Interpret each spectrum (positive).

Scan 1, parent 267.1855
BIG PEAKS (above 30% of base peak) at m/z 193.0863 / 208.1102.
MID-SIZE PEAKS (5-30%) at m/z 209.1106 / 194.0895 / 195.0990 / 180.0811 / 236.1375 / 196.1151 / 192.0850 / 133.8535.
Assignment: Tentatively desipramine, CNCCCN1c2ccccc2CCc2ccccc21 (C18H22N2, [M+H]+). Observed at 4.2 min.
Candidates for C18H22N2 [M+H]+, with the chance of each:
  desipramine, CNCCCN1c2ccccc2CCc2ccccc21 57%
  Mezepine, CNCCCN1Cc2ccccc2Cc2ccccc21 10%
  not listed 33%
Peaks:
  m/z 180.0811 C13H10N+ loss of C5H13N
  m/z 208.1102 C15H14N+ loss of C3H9N

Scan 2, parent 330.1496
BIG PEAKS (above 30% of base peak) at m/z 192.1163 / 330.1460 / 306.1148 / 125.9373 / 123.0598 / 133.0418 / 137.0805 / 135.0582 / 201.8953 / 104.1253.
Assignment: Tentatively Paroxetine, Fc1ccc(C2CCNCC2COc2ccc3c(c2)OCO3)cc1 (C19H20FNO3, [M+H]+). Some main peaks are unassigned, so the spectrum may be mixed. Observed at 4.2 min.

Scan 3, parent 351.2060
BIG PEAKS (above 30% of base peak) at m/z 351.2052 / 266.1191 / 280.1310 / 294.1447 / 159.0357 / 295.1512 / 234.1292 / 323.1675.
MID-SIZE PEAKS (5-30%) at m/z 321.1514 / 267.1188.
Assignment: Tentatively vinpocetine, CCOC(=O)C1=CC2(CC)CCCN3CCc4c(n1c1ccccc41)C32 (C22H26N2O2, [M+H]+). Observed at 4.2 min.

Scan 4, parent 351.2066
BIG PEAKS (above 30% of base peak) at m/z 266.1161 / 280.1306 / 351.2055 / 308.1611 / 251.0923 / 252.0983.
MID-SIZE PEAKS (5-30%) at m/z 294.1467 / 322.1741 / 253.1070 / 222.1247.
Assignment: Likely vinpocetine, CCOC(=O)C1=CC2(CC)CCCN3CCc4c(n1c1ccccc41)C32 or a close isomer (C22H26N2O2, [M+H]+). Observed at 4.2 min.
Candidates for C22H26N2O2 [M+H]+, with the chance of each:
  vinpocetine, CCOC(=O)C1=CC2(CC)CCCN3CCc4c(n1c1ccccc41)C32 31%
  CCOC(=O)C1=CC2C(CC)CCN3CCc4c(n1c1ccccc41)C23 4%
  not listed 65%
Peaks:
  m/z 222.1247 C16H16N+
  m/z 252.0983 C16H14NO2+ loss of C6H13N
  m/z 266.1161 C17H16NO2+ loss of C5H11N
  m/z 280.1306 C18H18NO2+ loss of C4H9N
  m/z 294.1467 C19H20NO2+ loss of C3H7N
  m/z 308.1611 C20H22NO2+ loss of C2H5N
  m/z 351.2055 C22H27N2O2+ precursor

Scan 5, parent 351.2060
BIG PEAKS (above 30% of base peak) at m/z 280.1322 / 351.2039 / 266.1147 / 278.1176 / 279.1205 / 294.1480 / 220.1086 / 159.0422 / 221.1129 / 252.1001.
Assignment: Likely vinpocetine, CCOC(=O)C1=CC2(CC)CCCN3CCc4c(n1c1ccccc41)C32 or a close isomer (C22H26N2O2, [M+H]+). Observed at 4.2 min.
Candidates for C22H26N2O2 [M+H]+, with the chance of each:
  vinpocetine, CCOC(=O)C1=CC2(CC)CCCN3CCc4c(n1c1ccccc41)C32 30%
  CCOC(=O)C1=CC2C(CC)CCN3CCc4c(n1c1ccccc41)C23 4%
  not listed 66%
Peaks:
  m/z 159.0422 C10H7O2+
  m/z 252.1001 C16H14NO2+ loss of C6H13N
  m/z 266.1147 C17H16NO2+ loss of C5H11N
  m/z 278.1176 C18H16NO2+ loss of C4H11N
  m/z 280.1322 C18H18NO2+ loss of C4H9N
  m/z 294.1480 C19H20NO2+ loss of C3H7N
  m/z 351.2039 C22H27N2O2+ precursor

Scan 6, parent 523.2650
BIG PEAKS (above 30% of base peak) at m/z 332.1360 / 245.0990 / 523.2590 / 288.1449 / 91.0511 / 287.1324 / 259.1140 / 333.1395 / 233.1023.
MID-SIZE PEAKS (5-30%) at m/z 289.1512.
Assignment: [M+H]+ of C27H34N6O5, probably COc1cc2nc(N3CCN(C(=O)OCc4ccccc4)C(C(=O)NC(C)(C)C)C3)nc(N)c2cc1OC. Observed at 4.3 min.
Candidates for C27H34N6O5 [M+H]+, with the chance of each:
  COc1cc2nc(N3CCN(C(=O)OCc4ccccc4)C(C(=O)NC(C)(C)C)C3)nc(N)c2cc1OC 83%
  not listed 17%
Peaks:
  m/z 91.0511 C2H7N2O2+
  m/z 233.1023 C11H13N4O2+
  m/z 245.0990 C7H13N6O4+
  m/z 287.1324 C11H19N4O5+
  m/z 288.1449 C14H18N5O2+
  m/z 523.2590 C27H35N6O5+ precursor

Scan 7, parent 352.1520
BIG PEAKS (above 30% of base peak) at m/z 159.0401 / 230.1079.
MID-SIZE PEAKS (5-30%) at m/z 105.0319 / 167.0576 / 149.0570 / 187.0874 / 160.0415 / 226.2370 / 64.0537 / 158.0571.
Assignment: Tentatively benfluorex, CC(Cc1cccc(C(F)(F)F)c1)NCCOC(=O)c1ccccc1 (C19H20F3NO2, [M+H]+). Observed at 4.3 min.
Candidates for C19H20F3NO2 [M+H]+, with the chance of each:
  benfluorex, CC(Cc1cccc(C(F)(F)F)c1)NCCOC(=O)c1ccccc1 61%
  not listed 39%
Peaks:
  m/z 64.0537 C2H7FN+
  m/z 105.0319 C7H5O+
  m/z 149.0570 C7H8F3+
  m/z 159.0401 C8H6F3+

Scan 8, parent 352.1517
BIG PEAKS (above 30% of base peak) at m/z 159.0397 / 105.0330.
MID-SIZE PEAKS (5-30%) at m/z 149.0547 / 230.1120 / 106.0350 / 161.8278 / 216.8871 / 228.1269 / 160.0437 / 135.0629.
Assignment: Tentatively benfluorex, CC(Cc1cccc(C(F)(F)F)c1)NCCOC(=O)c1ccccc1 (C19H20F3NO2, [M+H]+). Observed at 4.3 min.
Candidates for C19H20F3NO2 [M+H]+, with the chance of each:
  benfluorex, CC(Cc1cccc(C(F)(F)F)c1)NCCOC(=O)c1ccccc1 61%
  CC(Cc1ccc(C(F)(F)F)cc1)NCCOC(=O)c1ccccc1 9%
  not listed 30%
Peaks:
  m/z 135.0629 C6H9F2O+
  m/z 159.0397 C8H6F3+
  m/z 230.1120 C12H15F3N+

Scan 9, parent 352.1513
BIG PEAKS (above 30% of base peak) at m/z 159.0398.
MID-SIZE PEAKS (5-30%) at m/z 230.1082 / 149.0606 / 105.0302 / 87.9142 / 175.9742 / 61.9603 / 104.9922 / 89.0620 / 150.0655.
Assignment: Tentatively benfluorex, CC(Cc1cccc(C(F)(F)F)c1)NCCOC(=O)c1ccccc1 (C19H20F3NO2, [M+H]+). Observed at 4.4 min.
Candidates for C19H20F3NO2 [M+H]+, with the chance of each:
  benfluorex, CC(Cc1cccc(C(F)(F)F)c1)NCCOC(=O)c1ccccc1 61%
  CC(Cc1ccc(C(F)(F)F)cc1)NCCOC(=O)c1ccccc1 7%
  not listed 32%
Peaks:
  m/z 149.0606 C9H9O2+
  m/z 159.0398 C8H6F3+

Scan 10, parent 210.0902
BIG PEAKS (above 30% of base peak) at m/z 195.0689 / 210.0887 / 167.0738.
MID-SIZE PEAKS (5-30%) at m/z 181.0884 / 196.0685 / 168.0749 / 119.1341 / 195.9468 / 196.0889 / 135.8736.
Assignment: Likely formula C14H11NO ([M+H]+, ion C14H12NO+). Observed at 4.4 min.
Candidates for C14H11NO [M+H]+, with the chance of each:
  10-Methyl-9(10H)-acridone, Cn1c2ccccc2c(=O)c2ccccc21 38%
  1-methyl-3-methylidenecarbazol-4-ol, C=c1cc(C)c2c(c1O)-c1ccccc1N=2 5%
  1-methoxybenzo[f]isoquinoline, COc1cncc2ccc3ccccc3c12 3%
  not listed 54%

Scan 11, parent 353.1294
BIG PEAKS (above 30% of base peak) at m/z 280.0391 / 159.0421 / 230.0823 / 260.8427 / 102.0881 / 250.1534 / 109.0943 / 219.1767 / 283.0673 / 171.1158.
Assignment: Tentatively triflupromazine, CN(C)CCCN1c2ccccc2Sc2ccc(C(F)(F)F)cc21 (C18H19F3N2S, [M+H]+). Observed at 4.5 min.

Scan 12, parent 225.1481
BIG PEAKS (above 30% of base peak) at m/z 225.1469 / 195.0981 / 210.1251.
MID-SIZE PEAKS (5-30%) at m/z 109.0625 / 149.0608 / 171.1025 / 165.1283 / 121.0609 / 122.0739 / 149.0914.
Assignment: Tentative composition C13H21O3+. This scan alone may not settle the call. Observed at 4.7 min.

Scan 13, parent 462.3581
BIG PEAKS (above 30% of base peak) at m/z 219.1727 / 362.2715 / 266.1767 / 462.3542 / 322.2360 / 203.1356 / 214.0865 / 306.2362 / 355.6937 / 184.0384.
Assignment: Tentative composition C28H48NO4+. Observed at 4.7 min.

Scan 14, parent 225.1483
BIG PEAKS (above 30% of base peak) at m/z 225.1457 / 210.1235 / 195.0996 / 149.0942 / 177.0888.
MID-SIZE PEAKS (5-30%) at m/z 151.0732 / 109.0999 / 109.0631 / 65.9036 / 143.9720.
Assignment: Tentative composition C13H21O3+. This scan alone may not settle the call. Observed at 4.7 min.
Peaks:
  m/z 109.0631 C7H9O+
  m/z 109.0999 C8H13+
  m/z 149.0942 C10H13O+ loss of C3H8O2
  m/z 151.0732 C9H11O2+ loss of C4H10O
  m/z 177.0888 C11H13O2+ loss of C2H8O
  m/z 195.0996 C11H15O3+ loss of C2H6
  m/z 225.1457 C13H21O3+ precursor

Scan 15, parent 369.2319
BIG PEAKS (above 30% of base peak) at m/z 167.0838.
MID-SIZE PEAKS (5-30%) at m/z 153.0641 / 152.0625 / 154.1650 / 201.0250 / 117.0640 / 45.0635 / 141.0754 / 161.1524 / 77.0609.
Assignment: Tentatively Cinnarizine, C(=Cc1ccccc1)CN1CCN(C(c2ccccc2)c2ccccc2)CC1 (C26H28N2, [M+H]+). Some main peaks are unassigned, so the spectrum may be mixed. Observed at 4.8 min.

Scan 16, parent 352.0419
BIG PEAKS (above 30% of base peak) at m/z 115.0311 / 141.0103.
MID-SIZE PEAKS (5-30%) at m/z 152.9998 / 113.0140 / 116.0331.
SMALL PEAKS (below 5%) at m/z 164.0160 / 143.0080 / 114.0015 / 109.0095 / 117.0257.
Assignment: [M+H]+ of C14H13N3O4S2, probably Meloxicam, Cc1cnc(NC(=O)C2=C(O)c3ccccc3S(=O)(=O)N2C)s1. Class: Benzothiazines. Observed at 4.8 min.
Candidates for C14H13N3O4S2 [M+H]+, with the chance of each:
  Meloxicam, Cc1cnc(NC(=O)C2=C(O)c3ccccc3S(=O)(=O)N2C)s1 90%
  not listed 10%
Peaks:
  m/z 115.0311 C4H7N2S+ from *Nc1ncc(C)s1
  m/z 141.0103 C5H5N2OS+ from *C(=O)Nc1ncc(C)s1
  m/z 143.0080 C4H3N2O4+
  m/z 152.9998 C7H5O2S+
  m/z 164.0160 C8H6NOS+

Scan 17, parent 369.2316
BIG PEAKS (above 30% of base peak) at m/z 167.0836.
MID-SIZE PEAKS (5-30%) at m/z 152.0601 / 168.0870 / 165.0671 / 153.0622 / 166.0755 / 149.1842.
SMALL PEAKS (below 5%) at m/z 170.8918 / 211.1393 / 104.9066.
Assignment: Tentatively Cinnarizine, C(=Cc1ccccc1)CN1CCN(C(c2ccccc2)c2ccccc2)CC1 (C26H28N2, [M+H]+). Observed at 4.8 min.
Candidates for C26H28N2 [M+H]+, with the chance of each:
  Cinnarizine, C(=Cc1ccccc1)CN1CCN(C(c2ccccc2)c2ccccc2)CC1 61%
  1-(diphenylmethyl)-4-(3-phenylprop-1-enyl)piperazine, C(=CN1CCN(C(c2ccccc2)c2ccccc2)CC1)Cc1ccccc1 11%
  not listed 28%
Peaks:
  m/z 167.0836 C13H11+

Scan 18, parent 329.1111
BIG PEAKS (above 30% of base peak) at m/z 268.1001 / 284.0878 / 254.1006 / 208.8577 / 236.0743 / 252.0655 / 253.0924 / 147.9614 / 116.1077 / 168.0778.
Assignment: Tentative composition C17H17N2O5+. Observed at 4.8 min.

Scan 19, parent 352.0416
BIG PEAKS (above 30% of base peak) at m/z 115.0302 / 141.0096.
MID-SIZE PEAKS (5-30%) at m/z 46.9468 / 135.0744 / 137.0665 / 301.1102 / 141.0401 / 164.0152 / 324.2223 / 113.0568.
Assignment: Tentatively Meloxicam, Cc1cnc(NC(=O)C2=C(O)c3ccccc3S(=O)(=O)N2C)s1 (C14H13N3O4S2, [M+H]+). Class: Benzothiazines. Observed at 5.1 min.
Candidates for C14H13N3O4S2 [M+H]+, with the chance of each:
  Meloxicam, Cc1cnc(NC(=O)C2=C(O)c3ccccc3S(=O)(=O)N2C)s1 81%
  not listed 19%
Peaks:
  m/z 141.0096 C5H5N2OS+
  m/z 164.0152 C8H6NOS+

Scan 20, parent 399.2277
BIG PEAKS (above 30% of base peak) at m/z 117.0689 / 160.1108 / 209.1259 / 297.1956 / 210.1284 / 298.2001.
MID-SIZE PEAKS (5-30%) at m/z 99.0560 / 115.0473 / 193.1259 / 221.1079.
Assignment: The ion is C23H31N2O4+. Observed at 5.1 min.
Candidates, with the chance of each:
  ramipril, CCOC(=O)C(CCc1ccccc1)NC(C)C(=O)N1C(C(=O)O)CC2CCCC21 as [M+H-H2O]+ 30%
  ramipril dioxopiperazine, CCOC(=O)C(CCc1ccccc1)N1C(=O)C2CC3CCCC3N2C(=O)C1C as [M+H]+ 18%
  Zabicipril, CCOC(=O)C(CCc1ccccc1)NC(C)C(=O)N1C2CCC(CC2)C1C(=O)O as [M+H-H2O]+ 3%
  not listed 49%
Peaks:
  m/z 99.0560 C4H7N2O+
  m/z 117.0689 C9H9+
  m/z 160.1108 C11H14N+
  m/z 209.1259 C11H17N2O2+
  m/z 221.1079 C15H13N2+
  m/z 297.1956 C19H25N2O+

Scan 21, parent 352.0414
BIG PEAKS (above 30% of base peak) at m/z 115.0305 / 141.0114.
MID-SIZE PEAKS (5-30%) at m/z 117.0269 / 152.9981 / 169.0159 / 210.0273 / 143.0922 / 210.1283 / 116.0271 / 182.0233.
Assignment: [M+H]+ of C14H13N3O4S2, probably Meloxicam, Cc1cnc(NC(=O)C2=C(O)c3ccccc3S(=O)(=O)N2C)s1. Observed at 5.1 min.
Candidates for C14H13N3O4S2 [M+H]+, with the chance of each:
  Meloxicam, Cc1cnc(NC(=O)C2=C(O)c3ccccc3S(=O)(=O)N2C)s1 78%
  CN1C(C(=O)N=c2sccn2C)=C(O)c2ccccc2S1(=O)=O (in silico) 3%
  not listed 19%
Peaks:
  m/z 116.0271 C3H6N3S+
  m/z 141.0114 C5H5N2OS+ from *C(=O)Nc1ncc(C)s1

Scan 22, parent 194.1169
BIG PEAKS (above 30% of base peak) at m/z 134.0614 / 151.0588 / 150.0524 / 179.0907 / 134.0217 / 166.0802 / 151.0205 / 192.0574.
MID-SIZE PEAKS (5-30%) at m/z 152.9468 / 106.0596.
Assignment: Tentatively Ethyl 4-(dimethylamino)benzoate, CCOC(=O)c1ccc(N(C)C)cc1 (C11H15NO2, [M+H]+). Some main peaks are unassigned, so the spectrum may be mixed. Observed at 5.1 min.

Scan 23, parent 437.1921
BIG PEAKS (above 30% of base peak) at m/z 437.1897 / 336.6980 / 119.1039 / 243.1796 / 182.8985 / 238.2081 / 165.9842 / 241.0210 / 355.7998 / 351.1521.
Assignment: Tentative composition C24H30NaO6+. This ion alone may not settle the call. Some main peaks are unassigned, so the spectrum may be mixed. Observed at 5.2 min.

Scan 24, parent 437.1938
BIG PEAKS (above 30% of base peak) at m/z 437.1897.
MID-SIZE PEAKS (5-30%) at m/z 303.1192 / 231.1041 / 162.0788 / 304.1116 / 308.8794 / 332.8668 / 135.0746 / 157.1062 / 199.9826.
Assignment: Tentative composition C24H30NaO6+. This ion alone may not settle the call. Observed at 5.2 min.

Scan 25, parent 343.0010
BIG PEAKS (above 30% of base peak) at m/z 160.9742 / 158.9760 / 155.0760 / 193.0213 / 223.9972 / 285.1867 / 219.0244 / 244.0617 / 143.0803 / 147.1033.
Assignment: Tentative composition C15H10Cl2N2NaO2+. This ion alone may not settle the call. Some main peaks are unassigned, so the spectrum may be mixed. Observed at 5.3 min.

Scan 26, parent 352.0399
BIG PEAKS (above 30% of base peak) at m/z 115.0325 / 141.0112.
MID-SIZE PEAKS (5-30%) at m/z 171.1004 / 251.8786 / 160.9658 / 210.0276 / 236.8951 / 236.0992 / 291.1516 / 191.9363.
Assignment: Tentatively Meloxicam, Cc1cnc(NC(=O)C2=C(O)c3ccccc3S(=O)(=O)N2C)s1 (C14H13N3O4S2, [M+H]+). Observed at 5.4 min.

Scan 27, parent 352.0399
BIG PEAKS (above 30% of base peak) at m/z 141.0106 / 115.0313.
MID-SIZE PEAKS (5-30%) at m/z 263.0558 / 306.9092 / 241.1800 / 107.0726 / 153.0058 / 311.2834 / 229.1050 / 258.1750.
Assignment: Tentatively Meloxicam, Cc1cnc(NC(=O)C2=C(O)c3ccccc3S(=O)(=O)N2C)s1 (C14H13N3O4S2, [M+H]+). Observed at 5.4 min.
Candidates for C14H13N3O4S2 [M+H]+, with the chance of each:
  Meloxicam, Cc1cnc(NC(=O)C2=C(O)c3ccccc3S(=O)(=O)N2C)s1 69%
  Cc1csc(NC(=O)C2=C(O)c3ccccc3S(=O)(=O)N2C)n1 3%
  not listed 28%
Peaks:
  m/z 115.0313 C4H7N2S+
  m/z 141.0106 C5H5N2OS+

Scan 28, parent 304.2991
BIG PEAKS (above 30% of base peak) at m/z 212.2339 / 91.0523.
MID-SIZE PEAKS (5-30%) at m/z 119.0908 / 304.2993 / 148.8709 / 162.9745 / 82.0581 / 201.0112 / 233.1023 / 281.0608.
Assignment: Tentative composition C21H38N+. Some main peaks are unassigned, so the spectrum may be mixed. Observed at 5.5 min.

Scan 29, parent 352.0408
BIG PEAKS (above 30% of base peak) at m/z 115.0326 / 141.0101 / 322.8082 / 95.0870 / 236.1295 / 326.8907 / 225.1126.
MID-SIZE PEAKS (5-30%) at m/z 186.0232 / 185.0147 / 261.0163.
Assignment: Tentatively Meloxicam, Cc1cnc(NC(=O)C2=C(O)c3ccccc3S(=O)(=O)N2C)s1 (C14H13N3O4S2, [M+H]+). Observed at 5.5 min.

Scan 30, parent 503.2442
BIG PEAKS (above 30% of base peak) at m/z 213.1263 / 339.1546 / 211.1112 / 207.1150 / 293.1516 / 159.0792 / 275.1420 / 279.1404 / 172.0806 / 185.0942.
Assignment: [M+H]+ of C28H35FO7, probably amcinonide, CC(=O)OCC(=O)C12OC3(CCCC3)OC1CC1C3CCC4=CC(=O)C=CC4(C)C3(F)C(O)CC12C. Observed at 5.5 min.
Candidates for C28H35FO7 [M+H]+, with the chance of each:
  amcinonide, CC(=O)OCC(=O)C12OC3(CCCC3)OC1CC1C3CCC4=CC(=O)C=CC4(C)C3(F)C(O)CC12C 77%
  COC(=O)CC(=O)C12OC3(CCCC3)OC1CC1C3CC=C4CC(=O)C=CC4(C)C3(F)C(O)CC12C 4%
  not listed 19%
Peaks:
  m/z 185.0942 C13H13O+

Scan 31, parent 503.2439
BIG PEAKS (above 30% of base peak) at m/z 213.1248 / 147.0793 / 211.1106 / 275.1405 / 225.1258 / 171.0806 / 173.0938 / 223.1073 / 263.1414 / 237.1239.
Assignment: Tentatively amcinonide, CC(=O)OCC(=O)C12OC3(CCCC3)OC1CC1C3CCC4=CC(=O)C=CC4(C)C3(F)C(O)CC12C (C28H35FO7, [M+H]+). Observed at 5.5 min.
Candidates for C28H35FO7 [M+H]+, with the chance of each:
  amcinonide, CC(=O)OCC(=O)C12OC3(CCCC3)OC1CC1C3CCC4=CC(=O)C=CC4(C)C3(F)C(O)CC12C 89%
  COC(=O)CC(=O)C12OC3(CCCC3)OC1CC1C3CCC4=CC(=O)C=CC4(C)C3(F)C(O)CC12C 4%
  not listed 7%
Peaks:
  m/z 173.0938 C12H13O+
  m/z 213.1248 C15H17O+
  m/z 237.1239 C17H17O+

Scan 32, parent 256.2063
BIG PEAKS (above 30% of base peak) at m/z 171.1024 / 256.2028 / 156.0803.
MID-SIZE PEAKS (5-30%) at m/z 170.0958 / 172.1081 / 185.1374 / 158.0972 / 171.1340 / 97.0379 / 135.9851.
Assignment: Tentative composition C18H26N+. Observed at 5.6 min.
Peaks:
  m/z 156.0803 C11H10N+
  m/z 158.0972 C11H12N+ loss of C7H14
  m/z 170.0958 C12H12N+ loss of C6H14
  m/z 256.2028 C18H26N+ precursor

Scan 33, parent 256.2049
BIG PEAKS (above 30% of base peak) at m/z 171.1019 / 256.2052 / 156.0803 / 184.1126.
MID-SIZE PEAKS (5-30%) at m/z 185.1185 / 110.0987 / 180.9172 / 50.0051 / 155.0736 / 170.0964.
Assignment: Tentative composition C18H26N+. Observed at 5.6 min.

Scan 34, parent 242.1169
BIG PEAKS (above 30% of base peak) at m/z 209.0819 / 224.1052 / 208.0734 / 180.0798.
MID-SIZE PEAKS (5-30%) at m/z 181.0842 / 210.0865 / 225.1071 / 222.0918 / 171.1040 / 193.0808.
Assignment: Tentatively Mefenamic acid, Cc1cccc(Nc2ccccc2C(=O)O)c1C or a related isomer (C15H15NO2, [M+H]+). Observed at 5.6 min.
Peaks:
  m/z 180.0798 C13H10N+ loss of C2H6O2
  m/z 208.0734 C14H10NO+ loss of CH6O
  m/z 224.1052 C15H14NO+ loss of H2O

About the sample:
Mass spectrometer: maXis
Dose: 10 µM
Run type: standard
Extract: methanol
Study: NIH Pharmacologically Active Library
